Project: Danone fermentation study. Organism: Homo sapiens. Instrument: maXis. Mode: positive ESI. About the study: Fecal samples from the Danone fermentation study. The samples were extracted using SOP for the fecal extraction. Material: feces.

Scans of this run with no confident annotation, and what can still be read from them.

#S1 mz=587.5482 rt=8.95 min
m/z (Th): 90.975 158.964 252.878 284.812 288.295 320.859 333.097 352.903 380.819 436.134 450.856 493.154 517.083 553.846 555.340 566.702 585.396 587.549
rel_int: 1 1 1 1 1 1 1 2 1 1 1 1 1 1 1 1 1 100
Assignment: Ion formula C36H72N2NaO2+; adduct and structure open. Another ion of the same compound would help confirm this.

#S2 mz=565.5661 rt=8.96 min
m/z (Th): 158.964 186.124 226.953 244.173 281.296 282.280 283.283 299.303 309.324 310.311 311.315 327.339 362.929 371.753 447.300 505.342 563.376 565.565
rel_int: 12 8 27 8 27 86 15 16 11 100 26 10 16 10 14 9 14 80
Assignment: [M+H]+ of C36H72N2O2; probably N-[2-(hexadecanoylamino)ethyl]octadecanamide, CCCCCCCCCCCCCCCCCC(=O)NCCNC(=O)CCCCCCCCCCCCCCC or a near isomer. Class: Fatty Acyls. Confidence 0.73.
Chance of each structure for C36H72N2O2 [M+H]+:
N-[2-(hexadecanoylamino)ethyl]octadecanamide, CCCCCCCCCCCCCCCCCC(=O)NCCNC(=O)CCCCCCCCCCCCCCC 73%
not listed 27%
Annotated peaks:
281.296: C18H37N2+
282.280: C18H36NO+
310.311: C20H40NO+
565.565: C36H73N2O2+ precursor

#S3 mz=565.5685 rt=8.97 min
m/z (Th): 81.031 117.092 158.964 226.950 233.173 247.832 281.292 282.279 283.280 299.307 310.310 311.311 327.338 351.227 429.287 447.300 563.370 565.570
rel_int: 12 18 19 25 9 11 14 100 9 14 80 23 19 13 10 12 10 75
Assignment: [M+H]+ of C36H72N2O2; probably N-[2-(hexadecanoylamino)ethyl]octadecanamide, CCCCCCCCCCCCCCCCCC(=O)NCCNC(=O)CCCCCCCCCCCCCCC or a near isomer. Class: Fatty Acyls. This scan alone may not settle the call. Confidence 0.71.
Chance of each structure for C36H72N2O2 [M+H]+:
N-[2-(hexadecanoylamino)ethyl]octadecanamide, CCCCCCCCCCCCCCCCCC(=O)NCCNC(=O)CCCCCCCCCCCCCCC 71%
not listed 29%
Annotated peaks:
282.279: C18H36NO+
299.307: C18H39N2O+
310.310: C20H40NO+
327.338: C20H43N2O+
565.570: C36H73N2O2+ precursor

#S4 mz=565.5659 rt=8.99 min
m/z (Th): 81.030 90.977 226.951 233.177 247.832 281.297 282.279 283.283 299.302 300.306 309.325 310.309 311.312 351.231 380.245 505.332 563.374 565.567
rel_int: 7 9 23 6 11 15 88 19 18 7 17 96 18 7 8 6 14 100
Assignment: [M+H]+ of C36H72N2O2; probably N-[2-(hexadecanoylamino)ethyl]octadecanamide, CCCCCCCCCCCCCCCCCC(=O)NCCNC(=O)CCCCCCCCCCCCCCC or a near isomer. Class: Fatty Acyls. Confidence 0.74.
Chance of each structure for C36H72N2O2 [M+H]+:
N-[2-(hexadecanoylamino)ethyl]octadecanamide, CCCCCCCCCCCCCCCCCC(=O)NCCNC(=O)CCCCCCCCCCCCCCC 74%
not listed 26%
Annotated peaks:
282.279: C18H36NO+
309.325: C20H41N2+
310.309: C20H40NO+
565.567: C36H73N2O2+ precursor

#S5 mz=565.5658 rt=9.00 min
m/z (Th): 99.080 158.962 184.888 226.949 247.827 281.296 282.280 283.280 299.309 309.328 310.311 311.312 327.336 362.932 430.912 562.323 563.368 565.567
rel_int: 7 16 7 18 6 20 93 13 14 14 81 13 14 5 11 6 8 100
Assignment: [M+H]+ of C36H72N2O2; probably N-[2-(hexadecanoylamino)ethyl]octadecanamide, CCCCCCCCCCCCCCCCCC(=O)NCCNC(=O)CCCCCCCCCCCCCCC or a near isomer. Class: Fatty Acyls. This scan alone may not settle the call. Confidence 0.71.
Chance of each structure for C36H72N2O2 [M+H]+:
N-[2-(hexadecanoylamino)ethyl]octadecanamide, CCCCCCCCCCCCCCCCCC(=O)NCCNC(=O)CCCCCCCCCCCCCCC 71%
not listed 29%
Annotated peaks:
99.080: C6H11O+
281.296: C18H37N2+
282.280: C18H36NO+
309.328: C20H41N2+
310.311: C20H40NO+
327.336: C20H43N2O+
565.567: C36H73N2O2+ precursor

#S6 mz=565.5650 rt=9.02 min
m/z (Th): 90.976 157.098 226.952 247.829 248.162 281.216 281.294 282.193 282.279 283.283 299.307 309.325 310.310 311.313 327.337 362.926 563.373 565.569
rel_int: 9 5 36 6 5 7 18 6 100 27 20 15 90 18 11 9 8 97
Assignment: [M+H]+ of C36H72N2O2; probably N-[2-(hexadecanoylamino)ethyl]octadecanamide, CCCCCCCCCCCCCCCCCC(=O)NCCNC(=O)CCCCCCCCCCCCCCC or a near isomer. Class: Fatty Acyls. Confidence 0.74.
Chance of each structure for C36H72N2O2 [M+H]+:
N-[2-(hexadecanoylamino)ethyl]octadecanamide, CCCCCCCCCCCCCCCCCC(=O)NCCNC(=O)CCCCCCCCCCCCCCC 74%
not listed 26%
Annotated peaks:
281.294: C18H37N2+
282.279: C18H36NO+
299.307: C18H39N2O+
309.325: C20H41N2+
310.310: C20H40NO+
327.337: C20H43N2O+
565.569: C36H73N2O2+ precursor

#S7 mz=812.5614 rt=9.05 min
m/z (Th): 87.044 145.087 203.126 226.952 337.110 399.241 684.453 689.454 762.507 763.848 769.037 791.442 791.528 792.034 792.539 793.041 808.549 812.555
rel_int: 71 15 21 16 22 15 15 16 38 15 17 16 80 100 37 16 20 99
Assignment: Fragments with one fitting formula: 145.087 C7H13O3+, 87.044 C4H7O2+. No confident formula. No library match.

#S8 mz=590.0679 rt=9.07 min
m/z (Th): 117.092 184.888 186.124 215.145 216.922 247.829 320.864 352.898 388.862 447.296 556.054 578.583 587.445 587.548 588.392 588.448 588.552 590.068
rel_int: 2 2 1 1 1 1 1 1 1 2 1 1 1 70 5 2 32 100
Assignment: Reads as inorganic or metal-containing ion. This scan alone may not settle the call. Confidence 0.78.

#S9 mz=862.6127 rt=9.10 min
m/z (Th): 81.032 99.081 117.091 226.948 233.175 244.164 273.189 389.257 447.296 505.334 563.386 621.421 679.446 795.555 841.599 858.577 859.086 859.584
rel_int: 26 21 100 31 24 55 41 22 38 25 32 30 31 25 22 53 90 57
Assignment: Fragments with one fitting formula: 99.081 C6H11O+. No confident formula. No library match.

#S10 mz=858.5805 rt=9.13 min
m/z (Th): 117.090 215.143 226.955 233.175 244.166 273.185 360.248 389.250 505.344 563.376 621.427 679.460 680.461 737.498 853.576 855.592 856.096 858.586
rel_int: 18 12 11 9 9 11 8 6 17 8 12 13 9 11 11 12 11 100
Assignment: No confident formula. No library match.

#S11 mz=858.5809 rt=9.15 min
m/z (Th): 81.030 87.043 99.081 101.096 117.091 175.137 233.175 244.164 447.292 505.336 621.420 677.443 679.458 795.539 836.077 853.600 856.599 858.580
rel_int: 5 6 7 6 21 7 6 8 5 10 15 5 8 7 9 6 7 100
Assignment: Fragments with one fitting formula: 101.096 C6H13O+, 99.081 C6H11O+. No confident formula. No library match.

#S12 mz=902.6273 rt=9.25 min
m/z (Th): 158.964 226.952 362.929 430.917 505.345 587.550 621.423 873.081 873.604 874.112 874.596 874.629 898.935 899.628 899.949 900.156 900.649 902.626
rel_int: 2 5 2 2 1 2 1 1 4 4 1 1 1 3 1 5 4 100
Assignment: Precursor loses CO to 874.629, C2H4 to 874.596. No confident formula. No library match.

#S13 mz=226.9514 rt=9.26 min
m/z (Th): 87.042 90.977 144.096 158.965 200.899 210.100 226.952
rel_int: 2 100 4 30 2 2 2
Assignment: Reads as salt cluster ion (C3HO4F3Na3+). Confidence 0.97.

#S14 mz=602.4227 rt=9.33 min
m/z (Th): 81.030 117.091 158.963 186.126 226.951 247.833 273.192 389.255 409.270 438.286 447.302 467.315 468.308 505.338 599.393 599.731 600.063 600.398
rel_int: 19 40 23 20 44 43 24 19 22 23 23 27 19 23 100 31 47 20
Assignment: Fragments with one fitting formula: 117.091 C6H13O2+. No confident formula. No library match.

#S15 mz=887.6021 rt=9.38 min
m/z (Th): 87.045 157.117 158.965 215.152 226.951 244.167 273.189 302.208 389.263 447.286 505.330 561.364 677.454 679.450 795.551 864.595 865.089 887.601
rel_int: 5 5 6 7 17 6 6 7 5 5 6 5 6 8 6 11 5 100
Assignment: Fragments with one fitting formula: 87.045 C4H7O2+. No confident formula. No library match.
